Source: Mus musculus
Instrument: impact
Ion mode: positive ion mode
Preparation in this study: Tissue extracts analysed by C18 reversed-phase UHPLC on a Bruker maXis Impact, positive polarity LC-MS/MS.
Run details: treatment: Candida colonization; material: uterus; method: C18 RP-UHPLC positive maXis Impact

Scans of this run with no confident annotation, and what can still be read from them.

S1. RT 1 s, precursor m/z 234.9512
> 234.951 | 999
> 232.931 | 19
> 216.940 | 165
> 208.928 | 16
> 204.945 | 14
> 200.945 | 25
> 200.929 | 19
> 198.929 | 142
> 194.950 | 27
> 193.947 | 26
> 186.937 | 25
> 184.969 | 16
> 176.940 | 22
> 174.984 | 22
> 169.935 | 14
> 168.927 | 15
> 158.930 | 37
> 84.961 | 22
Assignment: Likely inorganic or metal-containing ion. (p = 0.80)

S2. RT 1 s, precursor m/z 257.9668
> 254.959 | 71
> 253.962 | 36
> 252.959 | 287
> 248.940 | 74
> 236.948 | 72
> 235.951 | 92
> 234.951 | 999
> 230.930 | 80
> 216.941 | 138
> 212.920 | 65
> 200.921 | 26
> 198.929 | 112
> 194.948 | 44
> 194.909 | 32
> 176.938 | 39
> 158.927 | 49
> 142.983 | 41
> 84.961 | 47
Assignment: Likely inorganic or metal-containing ion. (p = 0.80)

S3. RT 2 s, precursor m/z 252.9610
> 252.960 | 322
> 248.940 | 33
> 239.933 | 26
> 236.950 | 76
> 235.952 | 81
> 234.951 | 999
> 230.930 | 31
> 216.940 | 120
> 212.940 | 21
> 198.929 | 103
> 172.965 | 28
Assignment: Likely inorganic or metal-containing ion. (p = 0.80)

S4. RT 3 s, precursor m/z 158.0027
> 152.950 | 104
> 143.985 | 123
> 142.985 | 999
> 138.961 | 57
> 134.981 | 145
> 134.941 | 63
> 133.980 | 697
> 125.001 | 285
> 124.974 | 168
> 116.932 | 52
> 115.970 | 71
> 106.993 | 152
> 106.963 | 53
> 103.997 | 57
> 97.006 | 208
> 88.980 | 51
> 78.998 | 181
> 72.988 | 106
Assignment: Likely inorganic or metal-containing ion. (p = 0.80)

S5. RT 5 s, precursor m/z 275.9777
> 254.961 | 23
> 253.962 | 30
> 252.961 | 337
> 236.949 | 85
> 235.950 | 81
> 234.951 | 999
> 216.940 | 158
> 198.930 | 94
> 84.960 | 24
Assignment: Likely inorganic or metal-containing ion. (p = 0.80)

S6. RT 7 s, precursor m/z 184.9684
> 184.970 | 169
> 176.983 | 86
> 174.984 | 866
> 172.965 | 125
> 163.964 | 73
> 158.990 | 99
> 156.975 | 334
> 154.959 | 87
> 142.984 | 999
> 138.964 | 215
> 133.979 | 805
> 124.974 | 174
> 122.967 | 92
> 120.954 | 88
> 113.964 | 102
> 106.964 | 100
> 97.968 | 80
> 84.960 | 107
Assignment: Likely inorganic or metal-containing ion. (p = 0.80)

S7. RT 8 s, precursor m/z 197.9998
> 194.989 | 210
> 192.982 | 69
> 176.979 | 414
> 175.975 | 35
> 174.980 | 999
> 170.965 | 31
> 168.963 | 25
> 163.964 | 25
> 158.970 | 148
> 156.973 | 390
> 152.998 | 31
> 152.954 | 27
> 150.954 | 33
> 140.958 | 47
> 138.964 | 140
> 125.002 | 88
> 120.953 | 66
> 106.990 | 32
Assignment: Likely inorganic or metal-containing ion. (p = 0.80)

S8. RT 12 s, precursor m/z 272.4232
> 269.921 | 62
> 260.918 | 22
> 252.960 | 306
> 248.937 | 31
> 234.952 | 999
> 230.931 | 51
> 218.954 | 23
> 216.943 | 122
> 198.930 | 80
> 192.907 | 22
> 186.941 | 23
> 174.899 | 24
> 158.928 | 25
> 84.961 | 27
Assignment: Likely inorganic or metal-containing ion. (p = 0.80)

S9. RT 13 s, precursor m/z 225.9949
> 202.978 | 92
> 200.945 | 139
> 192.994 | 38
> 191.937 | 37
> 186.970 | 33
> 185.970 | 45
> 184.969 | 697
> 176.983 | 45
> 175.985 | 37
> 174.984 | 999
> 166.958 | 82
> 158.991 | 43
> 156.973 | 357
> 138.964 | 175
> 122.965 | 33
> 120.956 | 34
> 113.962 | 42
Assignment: Likely inorganic or metal-containing ion. (p = 0.80)

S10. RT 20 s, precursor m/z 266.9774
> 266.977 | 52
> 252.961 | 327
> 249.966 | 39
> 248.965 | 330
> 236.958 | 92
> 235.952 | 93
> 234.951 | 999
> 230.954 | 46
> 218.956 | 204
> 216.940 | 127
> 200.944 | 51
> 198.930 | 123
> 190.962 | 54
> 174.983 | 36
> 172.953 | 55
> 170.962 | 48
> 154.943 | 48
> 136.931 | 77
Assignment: Likely inorganic or metal-containing ion. (p = 0.80)

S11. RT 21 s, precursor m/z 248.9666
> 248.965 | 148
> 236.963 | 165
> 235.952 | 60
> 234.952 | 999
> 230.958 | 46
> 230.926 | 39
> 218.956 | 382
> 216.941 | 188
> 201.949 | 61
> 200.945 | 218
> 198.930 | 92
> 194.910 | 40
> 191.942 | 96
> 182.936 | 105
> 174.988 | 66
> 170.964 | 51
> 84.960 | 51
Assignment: Likely inorganic or metal-containing ion. (p = 0.80)

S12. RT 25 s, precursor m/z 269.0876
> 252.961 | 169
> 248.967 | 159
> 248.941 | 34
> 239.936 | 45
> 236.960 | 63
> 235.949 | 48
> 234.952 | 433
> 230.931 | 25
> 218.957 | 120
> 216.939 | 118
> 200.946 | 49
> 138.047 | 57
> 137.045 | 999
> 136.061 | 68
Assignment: Losses from the precursor: C5H8O4 to 137.045.

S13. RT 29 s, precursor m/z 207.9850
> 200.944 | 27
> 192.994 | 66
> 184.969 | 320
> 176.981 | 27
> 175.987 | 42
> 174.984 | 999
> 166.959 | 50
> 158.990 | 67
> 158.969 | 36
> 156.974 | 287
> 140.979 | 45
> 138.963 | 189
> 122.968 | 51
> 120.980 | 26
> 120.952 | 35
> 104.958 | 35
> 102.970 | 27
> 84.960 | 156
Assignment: Likely inorganic or metal-containing ion. (p = 0.80)

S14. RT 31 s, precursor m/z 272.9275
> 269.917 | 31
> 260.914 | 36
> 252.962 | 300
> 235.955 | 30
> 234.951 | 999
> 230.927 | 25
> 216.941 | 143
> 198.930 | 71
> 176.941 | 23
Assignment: Likely inorganic or metal-containing ion. (p = 0.80)

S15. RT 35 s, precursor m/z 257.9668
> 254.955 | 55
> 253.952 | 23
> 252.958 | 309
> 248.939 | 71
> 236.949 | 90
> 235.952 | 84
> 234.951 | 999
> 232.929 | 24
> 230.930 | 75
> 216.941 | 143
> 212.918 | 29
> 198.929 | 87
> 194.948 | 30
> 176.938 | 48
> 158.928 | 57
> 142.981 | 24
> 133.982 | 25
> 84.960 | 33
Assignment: Likely inorganic or metal-containing ion. (p = 0.80)

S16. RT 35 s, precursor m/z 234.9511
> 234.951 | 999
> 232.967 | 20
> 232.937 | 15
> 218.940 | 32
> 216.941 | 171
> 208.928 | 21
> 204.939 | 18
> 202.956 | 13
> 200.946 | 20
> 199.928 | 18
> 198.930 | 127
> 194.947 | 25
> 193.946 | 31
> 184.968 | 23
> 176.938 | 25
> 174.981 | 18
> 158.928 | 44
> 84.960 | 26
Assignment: Likely inorganic or metal-containing ion. (p = 0.80)

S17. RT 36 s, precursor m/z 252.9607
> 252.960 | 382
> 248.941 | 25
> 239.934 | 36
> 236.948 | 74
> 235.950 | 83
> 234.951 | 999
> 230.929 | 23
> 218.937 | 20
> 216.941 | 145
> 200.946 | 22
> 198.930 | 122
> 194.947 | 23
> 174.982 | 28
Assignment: Likely inorganic or metal-containing ion. (p = 0.80)

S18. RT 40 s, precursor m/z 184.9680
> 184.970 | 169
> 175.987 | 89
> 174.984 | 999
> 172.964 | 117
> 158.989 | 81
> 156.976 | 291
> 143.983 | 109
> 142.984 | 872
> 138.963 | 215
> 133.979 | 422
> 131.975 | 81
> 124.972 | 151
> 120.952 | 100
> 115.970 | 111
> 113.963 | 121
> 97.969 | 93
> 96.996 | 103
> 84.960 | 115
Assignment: Likely inorganic or metal-containing ion. (p = 0.80)

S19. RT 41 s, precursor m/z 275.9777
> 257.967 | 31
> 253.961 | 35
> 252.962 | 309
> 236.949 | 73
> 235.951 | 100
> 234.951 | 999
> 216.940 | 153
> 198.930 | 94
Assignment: Likely inorganic or metal-containing ion. (p = 0.80)

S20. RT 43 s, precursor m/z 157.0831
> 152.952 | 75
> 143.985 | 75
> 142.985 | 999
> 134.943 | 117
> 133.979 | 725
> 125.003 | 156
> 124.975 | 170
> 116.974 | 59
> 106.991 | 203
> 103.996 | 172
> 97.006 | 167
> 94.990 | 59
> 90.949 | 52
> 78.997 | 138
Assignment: Best ion formula, uncertain: C6H14NaO3+. The call may need more than this one scan. Much of the strong signal is not assigned to this ion.

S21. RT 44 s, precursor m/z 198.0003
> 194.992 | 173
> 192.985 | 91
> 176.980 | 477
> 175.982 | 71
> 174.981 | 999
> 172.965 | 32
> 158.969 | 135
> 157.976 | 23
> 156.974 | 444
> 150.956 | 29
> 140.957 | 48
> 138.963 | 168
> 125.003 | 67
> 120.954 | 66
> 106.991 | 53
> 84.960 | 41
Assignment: Likely inorganic or metal-containing ion. (p = 0.80)

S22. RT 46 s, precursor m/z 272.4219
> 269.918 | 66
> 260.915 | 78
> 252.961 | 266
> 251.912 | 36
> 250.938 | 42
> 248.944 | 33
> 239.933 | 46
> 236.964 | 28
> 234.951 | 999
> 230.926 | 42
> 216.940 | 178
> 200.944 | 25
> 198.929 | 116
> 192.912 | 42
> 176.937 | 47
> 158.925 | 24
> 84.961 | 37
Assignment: Likely inorganic or metal-containing ion. (p = 0.80)

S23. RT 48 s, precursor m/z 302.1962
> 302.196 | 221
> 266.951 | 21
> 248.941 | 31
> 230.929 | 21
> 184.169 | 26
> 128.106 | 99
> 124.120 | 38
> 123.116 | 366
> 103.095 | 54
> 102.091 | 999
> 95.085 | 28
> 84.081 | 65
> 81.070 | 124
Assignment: Tentatively CC1(C)CC(OC(=O)CCC(=O)O)CC(C)(C)N1CCO (C15H27NO5, [M+H]+). (p = 0.66).
Possible structures for C15H27NO5 [M+H]+ (probability): 0.66 CC1(C)CC(OC(=O)CCC(=O)O)CC(C)(C)N1CCO; 0.05 CC1(C)CC(O)CC(C)(C)N1CCOC(=O)CCC(=O)O; 0.04 CCON1C(C)(C)CC(OC(=O)CCC(=O)O)CC1(C)C; 0.03 CC(O)N1C(C)(C)CC(OC(=O)CCC(=O)O)CC1(C)C; 0.22 other
Peaks: 302.196: C15H28NO5+ (precursor); 128.106: C7H14NO+; 123.116: C9H15+; 102.091: C5H12NO+; 84.081: C5H10N+; 81.070: C6H9+

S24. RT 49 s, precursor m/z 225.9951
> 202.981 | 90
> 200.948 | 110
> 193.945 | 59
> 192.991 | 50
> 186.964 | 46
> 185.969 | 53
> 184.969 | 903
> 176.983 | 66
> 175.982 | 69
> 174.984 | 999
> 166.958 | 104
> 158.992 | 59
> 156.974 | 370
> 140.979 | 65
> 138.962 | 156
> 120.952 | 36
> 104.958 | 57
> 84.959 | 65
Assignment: Likely inorganic or metal-containing ion. (p = 0.80)

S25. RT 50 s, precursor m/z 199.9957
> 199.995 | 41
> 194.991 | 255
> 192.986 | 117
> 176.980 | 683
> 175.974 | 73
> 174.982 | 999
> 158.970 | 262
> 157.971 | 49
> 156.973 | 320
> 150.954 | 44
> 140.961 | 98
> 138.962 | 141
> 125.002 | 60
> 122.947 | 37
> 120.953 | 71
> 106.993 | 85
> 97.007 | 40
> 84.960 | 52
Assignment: Likely inorganic or metal-containing ion. (p = 0.80)
